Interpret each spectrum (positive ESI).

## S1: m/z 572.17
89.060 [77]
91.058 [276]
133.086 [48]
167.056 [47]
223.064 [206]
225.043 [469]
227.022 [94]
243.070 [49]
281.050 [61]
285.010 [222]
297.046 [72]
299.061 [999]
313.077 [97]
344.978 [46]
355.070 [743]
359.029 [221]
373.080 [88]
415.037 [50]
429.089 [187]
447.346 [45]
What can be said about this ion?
Reads as siloxane background ion. (p = 0.95). Retention time: 683 s.

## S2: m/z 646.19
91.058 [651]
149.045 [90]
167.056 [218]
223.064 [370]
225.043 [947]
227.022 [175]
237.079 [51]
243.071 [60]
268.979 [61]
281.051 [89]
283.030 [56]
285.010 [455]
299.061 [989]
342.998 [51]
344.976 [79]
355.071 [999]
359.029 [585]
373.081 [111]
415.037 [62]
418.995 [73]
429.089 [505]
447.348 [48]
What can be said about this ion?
Reads as siloxane background ion. (p = 0.95). Retention time: 706 s.

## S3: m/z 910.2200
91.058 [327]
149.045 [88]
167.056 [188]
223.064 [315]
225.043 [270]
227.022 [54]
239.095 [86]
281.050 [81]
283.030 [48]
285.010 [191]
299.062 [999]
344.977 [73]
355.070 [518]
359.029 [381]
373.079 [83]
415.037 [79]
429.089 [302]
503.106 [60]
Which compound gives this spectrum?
Reads as siloxane background ion. (p = 0.95). Retention time: 778 s.

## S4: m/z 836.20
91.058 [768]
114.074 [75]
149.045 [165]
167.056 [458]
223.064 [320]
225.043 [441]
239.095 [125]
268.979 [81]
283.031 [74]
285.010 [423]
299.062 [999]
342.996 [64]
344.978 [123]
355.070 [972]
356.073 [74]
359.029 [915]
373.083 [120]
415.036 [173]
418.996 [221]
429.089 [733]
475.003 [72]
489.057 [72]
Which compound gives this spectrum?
Reads as siloxane background ion. (p = 0.95). Retention time: 683 s.

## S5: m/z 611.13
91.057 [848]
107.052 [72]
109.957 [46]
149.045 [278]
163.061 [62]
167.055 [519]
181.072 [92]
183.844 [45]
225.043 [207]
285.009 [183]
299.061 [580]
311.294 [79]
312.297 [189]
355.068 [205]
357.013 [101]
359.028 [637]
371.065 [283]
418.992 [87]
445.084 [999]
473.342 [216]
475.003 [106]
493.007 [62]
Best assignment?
Reads as siloxane background ion. (p = 0.95). Retention time: 714 s.

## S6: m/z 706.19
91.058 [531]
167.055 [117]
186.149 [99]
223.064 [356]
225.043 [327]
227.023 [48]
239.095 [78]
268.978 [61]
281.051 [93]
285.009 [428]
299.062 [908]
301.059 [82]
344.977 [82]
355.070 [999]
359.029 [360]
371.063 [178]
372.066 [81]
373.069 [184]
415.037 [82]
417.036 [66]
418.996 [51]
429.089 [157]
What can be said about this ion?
Reads as siloxane background ion. (p = 0.95). Retention time: 689 s.

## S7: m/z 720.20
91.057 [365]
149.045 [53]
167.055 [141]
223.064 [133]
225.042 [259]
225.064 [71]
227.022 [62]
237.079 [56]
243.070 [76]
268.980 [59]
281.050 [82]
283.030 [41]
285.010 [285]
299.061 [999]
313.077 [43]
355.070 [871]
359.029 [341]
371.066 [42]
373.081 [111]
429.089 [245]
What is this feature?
Reads as siloxane background ion. (p = 0.95). Retention time: 741 s.

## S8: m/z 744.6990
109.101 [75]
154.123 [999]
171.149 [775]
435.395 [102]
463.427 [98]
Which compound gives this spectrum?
Low-mass fragments fit 171.149 C9H19N2O+, 154.123 C9H16NO+, 109.101 C8H13+. Retention time: 682 s.

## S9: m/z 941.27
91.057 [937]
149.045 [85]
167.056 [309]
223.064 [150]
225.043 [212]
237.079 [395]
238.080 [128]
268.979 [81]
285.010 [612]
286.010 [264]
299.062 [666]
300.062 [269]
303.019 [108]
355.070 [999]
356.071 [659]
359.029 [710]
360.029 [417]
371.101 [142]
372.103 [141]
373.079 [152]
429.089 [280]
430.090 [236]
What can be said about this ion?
Reads as siloxane background ion. (p = 0.95). Retention time: 731 s.

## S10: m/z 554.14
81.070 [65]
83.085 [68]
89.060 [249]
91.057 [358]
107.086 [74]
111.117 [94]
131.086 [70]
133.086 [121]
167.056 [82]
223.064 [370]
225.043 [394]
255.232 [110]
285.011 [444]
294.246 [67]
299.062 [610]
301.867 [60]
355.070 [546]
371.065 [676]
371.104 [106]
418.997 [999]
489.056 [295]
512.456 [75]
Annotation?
Reads as siloxane background ion. (p = 0.95). Retention time: 688 s.

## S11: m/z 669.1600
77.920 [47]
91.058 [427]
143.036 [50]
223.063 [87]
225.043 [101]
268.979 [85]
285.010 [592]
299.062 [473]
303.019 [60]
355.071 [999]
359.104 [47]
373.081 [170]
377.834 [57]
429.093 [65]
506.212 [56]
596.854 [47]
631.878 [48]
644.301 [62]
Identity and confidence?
Reads as siloxane background ion. (p = 0.95). Retention time: 702 s.

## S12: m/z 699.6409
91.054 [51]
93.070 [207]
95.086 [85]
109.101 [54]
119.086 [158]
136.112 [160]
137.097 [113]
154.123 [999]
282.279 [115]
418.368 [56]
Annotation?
Low-mass fragments fit 154.123 C9H16NO+, 137.097 C9H13O+, 136.112 C9H14N+, 119.086 C9H11+, 109.101 C8H13+, 95.086 C7H11+, 93.070 C7H9+, 91.054 C7H7+. Retention time: 753 s.

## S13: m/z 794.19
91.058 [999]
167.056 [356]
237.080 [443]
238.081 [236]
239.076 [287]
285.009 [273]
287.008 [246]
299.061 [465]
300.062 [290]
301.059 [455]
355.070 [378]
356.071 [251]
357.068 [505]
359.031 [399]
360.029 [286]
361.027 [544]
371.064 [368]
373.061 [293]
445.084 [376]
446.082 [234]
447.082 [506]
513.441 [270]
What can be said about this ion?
No annotation. Retention time: 771 s.

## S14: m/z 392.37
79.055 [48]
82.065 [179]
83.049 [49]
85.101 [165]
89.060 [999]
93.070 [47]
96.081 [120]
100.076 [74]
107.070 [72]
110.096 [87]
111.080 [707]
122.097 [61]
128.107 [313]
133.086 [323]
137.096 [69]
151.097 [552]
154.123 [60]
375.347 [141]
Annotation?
Low-mass fragments fit 154.123 C9H16NO+, 151.097 C6H15O4+, 137.096 C9H13O+, 133.086 C6H13O3+, 128.107 C7H14NO+, 122.097 C8H12N+, 111.080 C7H11O+, 110.096 C7H12N+, 107.070 C4H11O3+, 100.076 C5H10NO+, 96.081 C6H10N+, 89.060 C4H9O2+, 85.101 C6H13+, 82.065 C5H8N+. Retention time: 714 s.

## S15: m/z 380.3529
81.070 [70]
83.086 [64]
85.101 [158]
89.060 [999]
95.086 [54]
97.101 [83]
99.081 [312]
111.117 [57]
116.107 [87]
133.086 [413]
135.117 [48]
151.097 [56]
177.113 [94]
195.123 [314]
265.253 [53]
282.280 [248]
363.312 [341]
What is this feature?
Low-mass fragments fit 151.097 C6H15O4+, 133.086 C6H13O3+, 116.107 C6H14NO+, 111.117 C8H15+, 99.081 C6H11O+, 97.101 C7H13+, 95.086 C7H11+, 89.060 C4H9O2+, 85.101 C6H13+, 83.086 C6H11+, 81.070 C6H9+. Retention time: 699 s.

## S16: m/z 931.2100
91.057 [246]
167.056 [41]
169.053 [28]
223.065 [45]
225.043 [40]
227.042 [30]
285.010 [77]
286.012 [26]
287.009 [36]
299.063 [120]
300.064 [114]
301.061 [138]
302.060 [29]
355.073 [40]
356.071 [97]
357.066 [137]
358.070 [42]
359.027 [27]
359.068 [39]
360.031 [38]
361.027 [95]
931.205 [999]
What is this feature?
Low-mass fragments fit 167.056 C6H7N4O2+. Retention time: 763 s.

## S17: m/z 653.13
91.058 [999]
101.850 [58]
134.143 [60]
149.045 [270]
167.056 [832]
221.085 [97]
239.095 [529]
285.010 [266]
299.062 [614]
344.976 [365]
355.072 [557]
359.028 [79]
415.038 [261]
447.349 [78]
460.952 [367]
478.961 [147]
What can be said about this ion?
Reads as siloxane background ion. (p = 0.95). Retention time: 698 s.

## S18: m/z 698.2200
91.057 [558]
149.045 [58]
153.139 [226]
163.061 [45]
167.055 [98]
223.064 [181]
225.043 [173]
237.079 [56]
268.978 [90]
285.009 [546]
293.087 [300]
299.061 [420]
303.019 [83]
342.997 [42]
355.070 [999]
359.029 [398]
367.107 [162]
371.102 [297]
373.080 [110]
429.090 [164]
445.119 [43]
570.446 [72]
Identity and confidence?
Reads as siloxane background ion. (p = 0.95). Retention time: 726 s.

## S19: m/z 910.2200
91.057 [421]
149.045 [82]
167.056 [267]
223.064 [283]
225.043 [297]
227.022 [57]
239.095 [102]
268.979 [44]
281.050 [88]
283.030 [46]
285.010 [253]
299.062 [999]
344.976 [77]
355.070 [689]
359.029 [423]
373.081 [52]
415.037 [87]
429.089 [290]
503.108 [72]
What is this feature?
Reads as siloxane background ion. (p = 0.95). Retention time: 741 s.

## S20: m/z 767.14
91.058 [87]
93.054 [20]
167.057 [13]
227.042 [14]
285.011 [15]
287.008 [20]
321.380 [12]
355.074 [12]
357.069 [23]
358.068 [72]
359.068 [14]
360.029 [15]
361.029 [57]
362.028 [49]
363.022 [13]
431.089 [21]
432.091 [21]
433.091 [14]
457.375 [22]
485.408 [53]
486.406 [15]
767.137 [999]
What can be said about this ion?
Low-mass fragments fit 167.057 C6H7N4O2+, 93.054 C3H9O3+. Retention time: 746 s.

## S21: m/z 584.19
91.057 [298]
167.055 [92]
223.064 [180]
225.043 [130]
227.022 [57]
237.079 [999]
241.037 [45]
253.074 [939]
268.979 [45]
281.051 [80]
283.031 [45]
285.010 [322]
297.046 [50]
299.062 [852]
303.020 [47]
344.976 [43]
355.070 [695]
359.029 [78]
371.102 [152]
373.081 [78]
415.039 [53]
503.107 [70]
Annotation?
Reads as siloxane background ion. (p = 0.95). Retention time: 690 s.

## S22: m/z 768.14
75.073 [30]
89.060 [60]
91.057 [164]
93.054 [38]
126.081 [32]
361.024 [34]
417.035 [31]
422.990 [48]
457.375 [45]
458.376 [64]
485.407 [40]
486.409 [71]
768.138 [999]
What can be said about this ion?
Low-mass fragments fit 93.054 C3H9O3+, 89.060 C4H9O2+. Retention time: 724 s.

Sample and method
Source given for the study: environmental samples
Acquired on: Q Exactive
Sample: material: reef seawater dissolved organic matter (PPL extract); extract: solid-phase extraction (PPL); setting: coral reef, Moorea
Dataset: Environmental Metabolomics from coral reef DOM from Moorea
